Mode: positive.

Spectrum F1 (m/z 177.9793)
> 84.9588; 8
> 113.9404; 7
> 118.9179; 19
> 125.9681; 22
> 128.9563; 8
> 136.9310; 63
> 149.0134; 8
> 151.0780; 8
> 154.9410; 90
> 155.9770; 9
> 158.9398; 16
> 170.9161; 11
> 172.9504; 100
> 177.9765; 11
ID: Reads as inorganic or metal-containing ion. Estimated probability 0.80. RT = 11.3 min

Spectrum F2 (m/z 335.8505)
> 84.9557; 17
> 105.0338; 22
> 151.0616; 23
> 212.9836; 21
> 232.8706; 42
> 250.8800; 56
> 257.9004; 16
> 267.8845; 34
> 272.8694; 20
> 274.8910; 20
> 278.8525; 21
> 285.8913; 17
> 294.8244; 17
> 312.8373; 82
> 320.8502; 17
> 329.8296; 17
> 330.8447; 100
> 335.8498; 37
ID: Reads as inorganic or metal-containing ion. Estimated probability 0.65. RT = 11.3 min

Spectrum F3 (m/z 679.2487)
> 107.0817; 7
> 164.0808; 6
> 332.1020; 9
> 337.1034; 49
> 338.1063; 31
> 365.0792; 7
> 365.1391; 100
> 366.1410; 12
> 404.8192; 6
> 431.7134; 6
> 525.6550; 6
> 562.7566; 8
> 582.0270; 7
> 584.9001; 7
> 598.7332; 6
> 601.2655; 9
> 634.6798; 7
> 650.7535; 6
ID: Tentative formulas, best first: C27H43N4O14S+ (score 0.10, explains 58%). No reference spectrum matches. RT = 11.5 min

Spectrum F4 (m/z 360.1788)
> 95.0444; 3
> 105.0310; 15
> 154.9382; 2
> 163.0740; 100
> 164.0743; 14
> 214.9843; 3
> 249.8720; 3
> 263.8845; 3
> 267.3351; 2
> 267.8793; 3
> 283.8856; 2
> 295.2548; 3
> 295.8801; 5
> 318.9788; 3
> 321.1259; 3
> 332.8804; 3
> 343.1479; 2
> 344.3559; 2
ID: The ion is C20H26NO5+. This scan alone may not settle the call. Estimated probability 0.95. RT = 11.5 min.
Peak assignments: 163.0740: C10H11O2+

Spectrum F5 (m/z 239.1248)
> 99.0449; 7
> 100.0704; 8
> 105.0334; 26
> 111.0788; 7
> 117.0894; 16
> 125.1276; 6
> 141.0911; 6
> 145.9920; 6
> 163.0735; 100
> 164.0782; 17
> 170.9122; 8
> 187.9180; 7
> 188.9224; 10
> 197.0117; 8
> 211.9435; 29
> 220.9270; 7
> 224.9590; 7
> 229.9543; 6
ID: Ion formula probably C11H20NaO4+. This scan alone may not settle the call. RT = 11.6 min

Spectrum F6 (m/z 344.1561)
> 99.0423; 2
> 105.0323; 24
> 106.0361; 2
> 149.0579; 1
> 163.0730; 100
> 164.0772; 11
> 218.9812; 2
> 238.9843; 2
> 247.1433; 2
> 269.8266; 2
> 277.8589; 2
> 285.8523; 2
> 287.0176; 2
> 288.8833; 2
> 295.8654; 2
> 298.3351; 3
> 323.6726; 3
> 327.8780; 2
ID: Ion formula probably C20H23O5+. What was isolated is the M+1 isotope of that ion. RT = 11.6 min

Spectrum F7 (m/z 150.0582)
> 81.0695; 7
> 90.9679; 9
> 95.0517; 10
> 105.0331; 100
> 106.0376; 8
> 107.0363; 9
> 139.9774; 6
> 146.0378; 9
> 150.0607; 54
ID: Ion formula probably C5H12NO2S+. The call may need more than this one scan. RT = 11.9 min

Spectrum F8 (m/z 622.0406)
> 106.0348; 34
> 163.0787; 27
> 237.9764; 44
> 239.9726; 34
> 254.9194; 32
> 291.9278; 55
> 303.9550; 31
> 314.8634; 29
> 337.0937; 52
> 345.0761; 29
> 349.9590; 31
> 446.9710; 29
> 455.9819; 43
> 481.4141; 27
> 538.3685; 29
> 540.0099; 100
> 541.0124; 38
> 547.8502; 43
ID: Reads as inorganic or metal-containing ion. Estimated probability 0.65. RT = 11.9 min

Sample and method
Species: Homo sapiens
Acquired on: maXis
Study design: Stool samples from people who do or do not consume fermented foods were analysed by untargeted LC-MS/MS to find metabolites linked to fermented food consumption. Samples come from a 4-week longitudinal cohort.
Sample: material: feces
Dataset: Danone fermentation study
Tags: fecal, fermentation, fermented foods
